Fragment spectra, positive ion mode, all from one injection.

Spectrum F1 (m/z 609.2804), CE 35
intense, > 25 %: 397.169	448.221. moderate, 5–25 %: 195.069	365.152	368.194	395.275 [C30H35+]	398.238	436.063	449.204	577.202.
Annotation?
Tentatively Reserpine, COC(=O)C1C2CC3c4[nH]c5cc(OC)ccc5c4CCN3CC2CC(OC(=O)c2cc(OC)c(OC)c(OC)c2)C1OC (C33H40N2O9, [M+H]+). A better scan would help confirm this. Estimated probability 0.57. Retention time: 2576 s.
Possible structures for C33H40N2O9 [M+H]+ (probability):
  Reserpine, COC(=O)C1C2CC3c4[nH]c5cc(OC)ccc5c4CCN3CC2CC(OC(=O)c2cc(OC)c(OC)c(OC)c2)C1OC 0.57
  Methoserpidine, COC(=O)C1C2CC3c4[nH]c5ccc(OC)cc5c4CCN3CC2CC(OC(=O)c2cc(OC)c(OC)c(OC)c2)C1OC 0.19
  other 0.24

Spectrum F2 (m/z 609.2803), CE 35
intense, > 25 %: 397.260	448.209. moderate, 5–25 %: 195.073	236.152	365.227	368.121	398.273	436.216 [C26H30NO5+]	449.236	577.250 [C32H37N2O8+ (CH4O lost)].
Best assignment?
Tentative composition C33H41N2O9+. A better scan would help confirm this. Estimated probability 0.88. Retention time: 2577 s.

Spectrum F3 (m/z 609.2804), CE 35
intense, > 25 %: 397.226	448.279. moderate, 5–25 %: 195.080 [C14H11O+]	236.125	365.217 [C17H33O8+]	368.161	398.332	436.118	449.240	577.286.
What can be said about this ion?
Tentative composition C33H41N2O9+. A better scan would help confirm this. Estimated probability 0.84. Retention time: 2579 s.

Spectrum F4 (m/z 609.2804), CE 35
intense, > 25 %: 397.200	448.232 [C24H34NO7+]. moderate, 5–25 %: 195.077 [C9H11N2O3+]	236.111 [C9H18NO6+]	365.205 [C19H29N2O5+]	368.138	398.196 [C23H28NO5+]	436.230	449.240	577.235.
Annotation?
Tentatively Reserpine, COC(=O)C1C2CC3c4[nH]c5cc(OC)ccc5c4CCN3CC2CC(OC(=O)c2cc(OC)c(OC)c(OC)c2)C1OC (C33H40N2O9, [M+H]+). A better scan would help confirm this. Estimated probability 0.51. Retention time: 2580 s.
Possible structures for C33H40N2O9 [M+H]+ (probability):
  Reserpine, COC(=O)C1C2CC3c4[nH]c5cc(OC)ccc5c4CCN3CC2CC(OC(=O)c2cc(OC)c(OC)c(OC)c2)C1OC 0.51
  Methoserpidine, COC(=O)C1C2CC3c4[nH]c5ccc(OC)cc5c4CCN3CC2CC(OC(=O)c2cc(OC)c(OC)c(OC)c2)C1OC 0.19
  other 0.30

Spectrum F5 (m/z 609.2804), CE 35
intense, > 25 %: 397.229 [C27H29N2O+]	448.250	577.300. moderate, 5–25 %: 195.090 [C13H11N2+]	236.154	365.228	368.151 [C21H22NO5+]	398.285 [C29H36N+]	436.260	449.275.
Annotation?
Tentatively Reserpine, COC(=O)C1C2CC3c4[nH]c5cc(OC)ccc5c4CCN3CC2CC(OC(=O)c2cc(OC)c(OC)c(OC)c2)C1OC (C33H40N2O9, [M+H]+). A better scan would help confirm this. Estimated probability 0.51. Retention time: 2582 s.
Possible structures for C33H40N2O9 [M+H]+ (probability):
  Reserpine, COC(=O)C1C2CC3c4[nH]c5cc(OC)ccc5c4CCN3CC2CC(OC(=O)c2cc(OC)c(OC)c(OC)c2)C1OC 0.51
  Methoserpidine, COC(=O)C1C2CC3c4[nH]c5ccc(OC)cc5c4CCN3CC2CC(OC(=O)c2cc(OC)c(OC)c(OC)c2)C1OC 0.19
  other 0.30

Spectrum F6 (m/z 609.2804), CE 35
intense, > 25 %: 397.221	448.260. moderate, 5–25 %: 195.132 [C7H19N2O4+]	365.269	368.216	395.221	398.269 [C25H36NO3+]	436.063	449.214	577.237.
Annotation?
Tentatively Reserpine, COC(=O)C1C2CC3c4[nH]c5cc(OC)ccc5c4CCN3CC2CC(OC(=O)c2cc(OC)c(OC)c(OC)c2)C1OC (C33H40N2O9, [M+H]+). A better scan would help confirm this. Estimated probability 0.52. Retention time: 2583 s.
Possible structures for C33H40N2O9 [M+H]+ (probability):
  Reserpine, COC(=O)C1C2CC3c4[nH]c5cc(OC)ccc5c4CCN3CC2CC(OC(=O)c2cc(OC)c(OC)c(OC)c2)C1OC 0.52
  Methoserpidine, COC(=O)C1C2CC3c4[nH]c5ccc(OC)cc5c4CCN3CC2CC(OC(=O)c2cc(OC)c(OC)c(OC)c2)C1OC 0.20
  other 0.28

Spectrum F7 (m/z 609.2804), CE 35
intense, > 25 %: 397.263 [C28H33N2+]	448.199 [C23H30NO8+]. moderate, 5–25 %: 195.033	236.195	365.269	368.213	398.274	436.088	449.300	577.308.
What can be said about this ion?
Tentatively Reserpine, COC(=O)C1C2CC3c4[nH]c5cc(OC)ccc5c4CCN3CC2CC(OC(=O)c2cc(OC)c(OC)c(OC)c2)C1OC (C33H40N2O9, [M+H]+). A better scan would help confirm this. Estimated probability 0.52. Retention time: 2585 s.
Possible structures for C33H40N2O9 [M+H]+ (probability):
  Reserpine, COC(=O)C1C2CC3c4[nH]c5cc(OC)ccc5c4CCN3CC2CC(OC(=O)c2cc(OC)c(OC)c(OC)c2)C1OC 0.52
  Methoserpidine, COC(=O)C1C2CC3c4[nH]c5ccc(OC)cc5c4CCN3CC2CC(OC(=O)c2cc(OC)c(OC)c(OC)c2)C1OC 0.19
  other 0.29

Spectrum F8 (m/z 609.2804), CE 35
intense, > 25 %: 397.197	448.227 [C31H30NO2+]. moderate, 5–25 %: 195.108	236.212	365.203 [C26H25N2+]	368.218	398.226	436.134	449.334	577.333.
What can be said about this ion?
Tentatively Reserpine, COC(=O)C1C2CC3c4[nH]c5cc(OC)ccc5c4CCN3CC2CC(OC(=O)c2cc(OC)c(OC)c(OC)c2)C1OC (C33H40N2O9, [M+H]+). A better scan would help confirm this. Estimated probability 0.51. Retention time: 2586 s.
Possible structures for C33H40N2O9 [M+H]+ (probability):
  Reserpine, COC(=O)C1C2CC3c4[nH]c5cc(OC)ccc5c4CCN3CC2CC(OC(=O)c2cc(OC)c(OC)c(OC)c2)C1OC 0.51
  Methoserpidine, COC(=O)C1C2CC3c4[nH]c5ccc(OC)cc5c4CCN3CC2CC(OC(=O)c2cc(OC)c(OC)c(OC)c2)C1OC 0.19
  other 0.30

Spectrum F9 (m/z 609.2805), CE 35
intense, > 25 %: 397.253	448.219. moderate, 5–25 %: 195.061 [C5H11N2O6+]	236.158	365.265	368.221 [C23H30NO3+]	398.238	436.111	449.273	577.294.
What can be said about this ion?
Tentatively Reserpine, COC(=O)C1C2CC3c4[nH]c5cc(OC)ccc5c4CCN3CC2CC(OC(=O)c2cc(OC)c(OC)c(OC)c2)C1OC (C33H40N2O9, [M+H]+). A better scan would help confirm this. Estimated probability 0.58. Retention time: 2588 s.
Possible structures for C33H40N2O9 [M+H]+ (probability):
  Reserpine, COC(=O)C1C2CC3c4[nH]c5cc(OC)ccc5c4CCN3CC2CC(OC(=O)c2cc(OC)c(OC)c(OC)c2)C1OC 0.58
  Methoserpidine, COC(=O)C1C2CC3c4[nH]c5ccc(OC)cc5c4CCN3CC2CC(OC(=O)c2cc(OC)c(OC)c(OC)c2)C1OC 0.09
  other 0.33

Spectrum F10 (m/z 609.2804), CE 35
intense, > 25 %: 397.211 [C23H29N2O4+]	448.215. moderate, 5–25 %: 195.073	236.164 [C14H22NO2+]	365.212 [C24H29O3+]	368.223 [C23H30NO3+]	398.286 [C29H36N+]	436.135	449.253	577.248.
What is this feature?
Tentatively Reserpine, COC(=O)C1C2CC3c4[nH]c5cc(OC)ccc5c4CCN3CC2CC(OC(=O)c2cc(OC)c(OC)c(OC)c2)C1OC (C33H40N2O9, [M+H]+). Estimated probability 0.56. Retention time: 2589 s.
Possible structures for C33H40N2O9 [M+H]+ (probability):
  Reserpine, COC(=O)C1C2CC3c4[nH]c5cc(OC)ccc5c4CCN3CC2CC(OC(=O)c2cc(OC)c(OC)c(OC)c2)C1OC 0.56
  Methoserpidine, COC(=O)C1C2CC3c4[nH]c5ccc(OC)cc5c4CCN3CC2CC(OC(=O)c2cc(OC)c(OC)c(OC)c2)C1OC 0.23
  other 0.21

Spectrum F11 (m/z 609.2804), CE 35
intense, > 25 %: 397.260	448.218. moderate, 5–25 %: 195.078 [C9H11N2O3+]	236.142 [C17H18N+]	365.202 [C26H25N2+]	368.118	398.233 [C24H32NO4+]	436.096	449.316	577.259 [C32H37N2O8+ (CH4O lost)].
Annotation?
Tentative composition C33H41N2O9+. A better scan would help confirm this. Estimated probability 0.88. Retention time: 2591 s.

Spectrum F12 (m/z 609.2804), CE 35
intense, > 25 %: 397.179	448.204. moderate, 5–25 %: 195.085 [C7H15O6+]	365.240	368.178	395.236	398.268 [C25H36NO3+]	436.089	449.179 [C23H29O9+]	577.257 [C32H37N2O8+ (CH4O lost)].
Annotation?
Tentatively Reserpine, COC(=O)C1C2CC3c4[nH]c5cc(OC)ccc5c4CCN3CC2CC(OC(=O)c2cc(OC)c(OC)c(OC)c2)C1OC (C33H40N2O9, [M+H]+). A better scan would help confirm this. Estimated probability 0.51. Retention time: 2594 s.
Possible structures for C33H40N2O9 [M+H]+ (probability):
  Reserpine, COC(=O)C1C2CC3c4[nH]c5cc(OC)ccc5c4CCN3CC2CC(OC(=O)c2cc(OC)c(OC)c(OC)c2)C1OC 0.51
  Methoserpidine, COC(=O)C1C2CC3c4[nH]c5ccc(OC)cc5c4CCN3CC2CC(OC(=O)c2cc(OC)c(OC)c(OC)c2)C1OC 0.20
  other 0.29

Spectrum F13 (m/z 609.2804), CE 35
intense, > 25 %: 397.189	448.193. moderate, 5–25 %: 195.083	365.239	368.240	395.294	398.278	436.174 [C25H26NO6+]	449.198	577.230.
Best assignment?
Tentatively Reserpine, COC(=O)C1C2CC3c4[nH]c5cc(OC)ccc5c4CCN3CC2CC(OC(=O)c2cc(OC)c(OC)c(OC)c2)C1OC (C33H40N2O9, [M+H]+). A better scan would help confirm this. Estimated probability 0.56. Retention time: 2596 s.
Possible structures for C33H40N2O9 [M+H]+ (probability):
  Reserpine, COC(=O)C1C2CC3c4[nH]c5cc(OC)ccc5c4CCN3CC2CC(OC(=O)c2cc(OC)c(OC)c(OC)c2)C1OC 0.56
  Methoserpidine, COC(=O)C1C2CC3c4[nH]c5ccc(OC)cc5c4CCN3CC2CC(OC(=O)c2cc(OC)c(OC)c(OC)c2)C1OC 0.18
  other 0.26

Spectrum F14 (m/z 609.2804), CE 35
intense, > 25 %: 397.237	398.260	448.228 [C31H30NO2+]. moderate, 5–25 %: 195.027 [C9H7O5+]	236.154	365.238	368.217	436.081	449.175	577.229.
What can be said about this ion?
Tentatively Reserpine, COC(=O)C1C2CC3c4[nH]c5cc(OC)ccc5c4CCN3CC2CC(OC(=O)c2cc(OC)c(OC)c(OC)c2)C1OC (C33H40N2O9, [M+H]+). A better scan would help confirm this. Estimated probability 0.56. Retention time: 2597 s.
Possible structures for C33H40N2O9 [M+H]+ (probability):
  Reserpine, COC(=O)C1C2CC3c4[nH]c5cc(OC)ccc5c4CCN3CC2CC(OC(=O)c2cc(OC)c(OC)c(OC)c2)C1OC 0.56
  Methoserpidine, COC(=O)C1C2CC3c4[nH]c5ccc(OC)cc5c4CCN3CC2CC(OC(=O)c2cc(OC)c(OC)c(OC)c2)C1OC 0.22
  other 0.22

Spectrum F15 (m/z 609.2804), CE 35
intense, > 25 %: 397.226	448.218. moderate, 5–25 %: 195.074	365.160 [C19H25O7+]	368.115 [C20H18NO6+]	395.205	398.236	436.106 [C23H18NO8+]	449.256	577.264.
What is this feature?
Tentatively Reserpine, COC(=O)C1C2CC3c4[nH]c5cc(OC)ccc5c4CCN3CC2CC(OC(=O)c2cc(OC)c(OC)c(OC)c2)C1OC (C33H40N2O9, [M+H]+). A better scan would help confirm this. Estimated probability 0.52. Retention time: 2599 s.
Possible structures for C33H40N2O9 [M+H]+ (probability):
  Reserpine, COC(=O)C1C2CC3c4[nH]c5cc(OC)ccc5c4CCN3CC2CC(OC(=O)c2cc(OC)c(OC)c(OC)c2)C1OC 0.52
  Methoserpidine, COC(=O)C1C2CC3c4[nH]c5ccc(OC)cc5c4CCN3CC2CC(OC(=O)c2cc(OC)c(OC)c(OC)c2)C1OC 0.25
  other 0.23

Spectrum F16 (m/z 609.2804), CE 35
intense, > 25 %: 397.242	448.173. moderate, 5–25 %: 195.066 [C10H11O4+]	236.116	365.187	368.169 [C18H26NO7+]	398.258	436.174 [C25H26NO6+]	449.256	577.301.
Annotation?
Tentative composition C33H41N2O9+. Estimated probability 0.52. Retention time: 2600 s.

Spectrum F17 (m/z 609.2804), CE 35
intense, > 25 %: 397.261	448.194. moderate, 5–25 %: 195.025 [C4H7N2O7+]	236.178	365.156 [C14H25N2O9+]	368.195	398.218 [C20H32NO7+]	436.186	449.240	577.258 [C32H37N2O8+ (CH4O lost)].
Annotation?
Tentative composition C33H41N2O9+. Estimated probability 0.52. Retention time: 2602 s.

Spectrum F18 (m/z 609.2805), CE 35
intense, > 25 %: 397.222 [C21H33O7+]	448.230. moderate, 5–25 %: 195.114 [C10H15N2O2+]	236.080	365.266	368.159	398.296	436.113	449.181 [C23H29O9+]	577.310.
Identity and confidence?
Tentatively Reserpine, COC(=O)C1C2CC3c4[nH]c5cc(OC)ccc5c4CCN3CC2CC(OC(=O)c2cc(OC)c(OC)c(OC)c2)C1OC (C33H40N2O9, [M+H]+). A better scan would help confirm this. Estimated probability 0.54. Retention time: 2603 s.
Possible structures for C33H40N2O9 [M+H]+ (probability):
  Reserpine, COC(=O)C1C2CC3c4[nH]c5cc(OC)ccc5c4CCN3CC2CC(OC(=O)c2cc(OC)c(OC)c(OC)c2)C1OC 0.54
  Methoserpidine, COC(=O)C1C2CC3c4[nH]c5ccc(OC)cc5c4CCN3CC2CC(OC(=O)c2cc(OC)c(OC)c(OC)c2)C1OC 0.19
  other 0.27

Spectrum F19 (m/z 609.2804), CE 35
intense, > 25 %: 397.229	448.214 [C27H30NO5+]. moderate, 5–25 %: 195.090 [C13H11N2+]	365.192	368.146	395.239	398.210 [C27H28NO2+]	436.116	449.199	577.290.
Which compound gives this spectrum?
Tentatively Reserpine, COC(=O)C1C2CC3c4[nH]c5cc(OC)ccc5c4CCN3CC2CC(OC(=O)c2cc(OC)c(OC)c(OC)c2)C1OC (C33H40N2O9, [M+H]+). A better scan would help confirm this. Estimated probability 0.52. Retention time: 2605 s.
Possible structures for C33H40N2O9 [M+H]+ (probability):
  Reserpine, COC(=O)C1C2CC3c4[nH]c5cc(OC)ccc5c4CCN3CC2CC(OC(=O)c2cc(OC)c(OC)c(OC)c2)C1OC 0.52
  Methoserpidine, COC(=O)C1C2CC3c4[nH]c5ccc(OC)cc5c4CCN3CC2CC(OC(=O)c2cc(OC)c(OC)c(OC)c2)C1OC 0.25
  other 0.23

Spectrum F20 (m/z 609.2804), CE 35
intense, > 25 %: 397.203 [C24H29O5+]	448.211 [C27H30NO5+]. moderate, 5–25 %: 195.090	365.204	368.172 [C18H26NO7+]	395.273	398.241	436.250	449.222 [C30H29N2O2+]	577.255 [C32H37N2O8+ (CH4O lost)].
Which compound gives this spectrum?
Tentatively Reserpine, COC(=O)C1C2CC3c4[nH]c5cc(OC)ccc5c4CCN3CC2CC(OC(=O)c2cc(OC)c(OC)c(OC)c2)C1OC (C33H40N2O9, [M+H]+). A better scan would help confirm this. Estimated probability 0.52. Retention time: 2606 s.
Possible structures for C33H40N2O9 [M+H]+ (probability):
  Reserpine, COC(=O)C1C2CC3c4[nH]c5cc(OC)ccc5c4CCN3CC2CC(OC(=O)c2cc(OC)c(OC)c(OC)c2)C1OC 0.52
  Methoserpidine, COC(=O)C1C2CC3c4[nH]c5ccc(OC)cc5c4CCN3CC2CC(OC(=O)c2cc(OC)c(OC)c(OC)c2)C1OC 0.25
  other 0.23

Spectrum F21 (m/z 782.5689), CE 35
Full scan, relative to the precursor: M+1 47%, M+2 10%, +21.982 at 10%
intense, > 25 %: 500.340	502.291 [C25H45NO7P+]	503.512	520.332	521.291	720.821	721.507. moderate, 5–25 %: 522.535	600.648	707.851.
What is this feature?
Tentatively the lipid PC 36:4 (C44H80NO8P, [M+H]+). Estimated probability 0.64. Retention time: 2607 s.

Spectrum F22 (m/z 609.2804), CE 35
intense, > 25 %: 397.222 [C21H33O7+]	448.220. moderate, 5–25 %: 195.086 [C7H15O6+]	236.125	365.235	368.185 [C22H26NO4+]	398.230	436.208	449.208	577.264.
Annotation?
Tentatively Reserpine, COC(=O)C1C2CC3c4[nH]c5cc(OC)ccc5c4CCN3CC2CC(OC(=O)c2cc(OC)c(OC)c(OC)c2)C1OC (C33H40N2O9, [M+H]+). A better scan would help confirm this. Estimated probability 0.52. Retention time: 2608 s.
Possible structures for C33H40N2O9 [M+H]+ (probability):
  Reserpine, COC(=O)C1C2CC3c4[nH]c5cc(OC)ccc5c4CCN3CC2CC(OC(=O)c2cc(OC)c(OC)c(OC)c2)C1OC 0.52
  Methoserpidine, COC(=O)C1C2CC3c4[nH]c5ccc(OC)cc5c4CCN3CC2CC(OC(=O)c2cc(OC)c(OC)c(OC)c2)C1OC 0.25
  other 0.23

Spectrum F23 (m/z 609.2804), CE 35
intense, > 25 %: 397.232 [C20H33N2O6+]	448.204. moderate, 5–25 %: 195.064 [C10H11O4+]	365.182 [C16H29O9+]	368.273	395.251	398.261	436.140 [C24H22NO7+]	449.237	577.250 [C32H37N2O8+ (CH4O lost)].
Identity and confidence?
Tentatively Reserpine, COC(=O)C1C2CC3c4[nH]c5cc(OC)ccc5c4CCN3CC2CC(OC(=O)c2cc(OC)c(OC)c(OC)c2)C1OC (C33H40N2O9, [M+H]+). Estimated probability 0.56. Retention time: 2609 s.
Possible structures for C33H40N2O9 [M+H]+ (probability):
  Reserpine, COC(=O)C1C2CC3c4[nH]c5cc(OC)ccc5c4CCN3CC2CC(OC(=O)c2cc(OC)c(OC)c(OC)c2)C1OC 0.56
  Methoserpidine, COC(=O)C1C2CC3c4[nH]c5ccc(OC)cc5c4CCN3CC2CC(OC(=O)c2cc(OC)c(OC)c(OC)c2)C1OC 0.28
  other 0.16

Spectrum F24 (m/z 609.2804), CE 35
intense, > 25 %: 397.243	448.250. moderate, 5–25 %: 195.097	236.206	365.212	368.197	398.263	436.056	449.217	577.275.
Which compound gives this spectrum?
Tentative composition C33H41N2O9+. A better scan would help confirm this. Retention time: 2611 s.

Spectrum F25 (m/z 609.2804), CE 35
intense, > 25 %: 397.234	448.226 [C31H30NO2+]. moderate, 5–25 %: 195.079 [C14H11O+]	236.119	365.223	368.248	398.237	436.169	449.287	577.244.
What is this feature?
Tentatively Reserpine, COC(=O)C1C2CC3c4[nH]c5cc(OC)ccc5c4CCN3CC2CC(OC(=O)c2cc(OC)c(OC)c(OC)c2)C1OC (C33H40N2O9, [M+H]+). A better scan would help confirm this. Estimated probability 0.58. Retention time: 2612 s.
Possible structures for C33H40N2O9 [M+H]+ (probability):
  Reserpine, COC(=O)C1C2CC3c4[nH]c5cc(OC)ccc5c4CCN3CC2CC(OC(=O)c2cc(OC)c(OC)c(OC)c2)C1OC 0.58
  Methoserpidine, COC(=O)C1C2CC3c4[nH]c5ccc(OC)cc5c4CCN3CC2CC(OC(=O)c2cc(OC)c(OC)c(OC)c2)C1OC 0.05
  other 0.37

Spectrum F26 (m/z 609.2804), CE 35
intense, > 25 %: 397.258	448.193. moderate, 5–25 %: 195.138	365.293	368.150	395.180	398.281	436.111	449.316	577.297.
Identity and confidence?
Tentative composition C33H41N2O9+. A better scan would help confirm this. Retention time: 2614 s.

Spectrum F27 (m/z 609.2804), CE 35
intense, > 25 %: 397.243	448.203. moderate, 5–25 %: 195.120	365.224	368.151 [C21H22NO5+]	395.218	398.233 [C24H32NO4+]	436.196 [C22H30NO8+]	449.239	577.292.
Best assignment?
Tentative composition C33H41N2O9+. Estimated probability 0.87. Retention time: 2615 s.

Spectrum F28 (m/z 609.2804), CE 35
intense, > 25 %: 397.205	448.233 [C24H34NO7+]. moderate, 5–25 %: 195.078 [C9H11N2O3+]	236.146 [C17H18N+]	365.248 [C25H33O2+]	368.173	398.283 [C29H36N+]	436.221	449.212 [C31H29O3+]	577.274.
Best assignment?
Tentatively Reserpine, COC(=O)C1C2CC3c4[nH]c5cc(OC)ccc5c4CCN3CC2CC(OC(=O)c2cc(OC)c(OC)c(OC)c2)C1OC (C33H40N2O9, [M+H]+). Estimated probability 0.56. Retention time: 2617 s.
Possible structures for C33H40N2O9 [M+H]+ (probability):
  Reserpine, COC(=O)C1C2CC3c4[nH]c5cc(OC)ccc5c4CCN3CC2CC(OC(=O)c2cc(OC)c(OC)c(OC)c2)C1OC 0.56
  other 0.44

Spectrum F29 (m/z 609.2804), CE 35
intense, > 25 %: 397.223 [C21H33O7+]	448.214 [C27H30NO5+]. moderate, 5–25 %: 195.092 [C13H11N2+]	365.131 [C17H21N2O7+]	368.218	395.271	398.226	436.082	449.198 [C27H29O6+]	577.270.
Identity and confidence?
Tentatively Reserpine, COC(=O)C1C2CC3c4[nH]c5cc(OC)ccc5c4CCN3CC2CC(OC(=O)c2cc(OC)c(OC)c(OC)c2)C1OC (C33H40N2O9, [M+H]+). A better scan would help confirm this. Estimated probability 0.53. Retention time: 2618 s.
Possible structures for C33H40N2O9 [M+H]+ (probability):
  Reserpine, COC(=O)C1C2CC3c4[nH]c5cc(OC)ccc5c4CCN3CC2CC(OC(=O)c2cc(OC)c(OC)c(OC)c2)C1OC 0.53
  Methoserpidine, COC(=O)C1C2CC3c4[nH]c5ccc(OC)cc5c4CCN3CC2CC(OC(=O)c2cc(OC)c(OC)c(OC)c2)C1OC 0.16
  other 0.31

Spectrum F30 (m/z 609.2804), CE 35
intense, > 25 %: 397.205	448.263 [C32H34NO+]. moderate, 5–25 %: 195.137 [C12H19O2+]	236.213	365.292	368.159	398.241	436.172	449.296	577.244.
Identity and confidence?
Tentatively Reserpine, COC(=O)C1C2CC3c4[nH]c5cc(OC)ccc5c4CCN3CC2CC(OC(=O)c2cc(OC)c(OC)c(OC)c2)C1OC (C33H40N2O9, [M+H]+). Class: Corynanthean-type alkaloids. Estimated probability 0.56. Retention time: 2620 s.
Possible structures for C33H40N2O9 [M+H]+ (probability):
  Reserpine, COC(=O)C1C2CC3c4[nH]c5cc(OC)ccc5c4CCN3CC2CC(OC(=O)c2cc(OC)c(OC)c(OC)c2)C1OC 0.56
  Methoserpidine, COC(=O)C1C2CC3c4[nH]c5ccc(OC)cc5c4CCN3CC2CC(OC(=O)c2cc(OC)c(OC)c(OC)c2)C1OC 0.20
  other 0.24

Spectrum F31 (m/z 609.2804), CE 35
intense, > 25 %: 397.232 [C20H33N2O6+]	398.254	448.178 [C26H26NO6+]	577.232. moderate, 5–25 %: 195.063 [C5H11N2O6+]	236.073 [C15H10NO2+]	365.228	368.315	436.077	449.184.
Best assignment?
Tentatively Reserpine, COC(=O)C1C2CC3c4[nH]c5cc(OC)ccc5c4CCN3CC2CC(OC(=O)c2cc(OC)c(OC)c(OC)c2)C1OC (C33H40N2O9, [M+H]+). A better scan would help confirm this. Estimated probability 0.52. Retention time: 2621 s.
Possible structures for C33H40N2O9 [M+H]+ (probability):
  Reserpine, COC(=O)C1C2CC3c4[nH]c5cc(OC)ccc5c4CCN3CC2CC(OC(=O)c2cc(OC)c(OC)c(OC)c2)C1OC 0.52
  Methoserpidine, COC(=O)C1C2CC3c4[nH]c5ccc(OC)cc5c4CCN3CC2CC(OC(=O)c2cc(OC)c(OC)c(OC)c2)C1OC 0.11
  other 0.37

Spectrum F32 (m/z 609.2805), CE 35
intense, > 25 %: 397.214	398.273	448.179 [C26H26NO6+]. moderate, 5–25 %: 195.084	236.171	365.212 [C24H29O3+]	368.250	436.154	449.206 [C26H29N2O5+]	577.302.
Identity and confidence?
Tentatively Reserpine, COC(=O)C1C2CC3c4[nH]c5cc(OC)ccc5c4CCN3CC2CC(OC(=O)c2cc(OC)c(OC)c(OC)c2)C1OC (C33H40N2O9, [M+H]+). Estimated probability 0.56. Retention time: 2623 s.
Possible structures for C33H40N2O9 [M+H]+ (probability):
  Reserpine, COC(=O)C1C2CC3c4[nH]c5cc(OC)ccc5c4CCN3CC2CC(OC(=O)c2cc(OC)c(OC)c(OC)c2)C1OC 0.56
  Methoserpidine, COC(=O)C1C2CC3c4[nH]c5ccc(OC)cc5c4CCN3CC2CC(OC(=O)c2cc(OC)c(OC)c(OC)c2)C1OC 0.07
  other 0.37

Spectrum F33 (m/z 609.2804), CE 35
intense, > 25 %: 397.229 [C27H29N2O+]	448.225 [C31H30NO2+]. moderate, 5–25 %: 195.104	236.150 [C10H22NO5+]	365.254	368.192 [C15H30NO9+]	398.261	436.182	449.277	577.289.
Which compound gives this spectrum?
Tentatively Reserpine, COC(=O)C1C2CC3c4[nH]c5cc(OC)ccc5c4CCN3CC2CC(OC(=O)c2cc(OC)c(OC)c(OC)c2)C1OC (C33H40N2O9, [M+H]+). A better scan would help confirm this. Estimated probability 0.57. Retention time: 2624 s.
Possible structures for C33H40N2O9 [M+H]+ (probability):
  Reserpine, COC(=O)C1C2CC3c4[nH]c5cc(OC)ccc5c4CCN3CC2CC(OC(=O)c2cc(OC)c(OC)c(OC)c2)C1OC 0.57
  Methoserpidine, COC(=O)C1C2CC3c4[nH]c5ccc(OC)cc5c4CCN3CC2CC(OC(=O)c2cc(OC)c(OC)c(OC)c2)C1OC 0.16
  other 0.27

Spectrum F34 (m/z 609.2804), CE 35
intense, > 25 %: 397.189	448.163. moderate, 5–25 %: 195.090 [C13H11N2+]	236.173	365.157	368.175	398.258	436.253	449.199	577.244.
What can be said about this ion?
Tentative composition C33H41N2O9+. A better scan would help confirm this. Estimated probability 0.82. Retention time: 2626 s.
Possible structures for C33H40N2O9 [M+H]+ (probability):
  Reserpine, COC(=O)C1C2CC3c4[nH]c5cc(OC)ccc5c4CCN3CC2CC(OC(=O)c2cc(OC)c(OC)c(OC)c2)C1OC 0.23
  Methoserpidine, COC(=O)C1C2CC3c4[nH]c5ccc(OC)cc5c4CCN3CC2CC(OC(=O)c2cc(OC)c(OC)c(OC)c2)C1OC 0.16
  COC(=O)C1C2CC3c4[nH]c5cc(CO)ccc5c4CCN3CC2CC(OC(=O)c2cc(OC)c(OC)c(OC)c2)C1OC 0.03
  other 0.58

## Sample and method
Study organism: Cucurbita maxima
Instrument: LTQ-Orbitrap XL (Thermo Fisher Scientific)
Sample metadata: isolate: KDRI2022_SE67_CM0001; tissue: fruit; organism: Cucurbita maxima
Title: LC-MS analysis of boiled squash
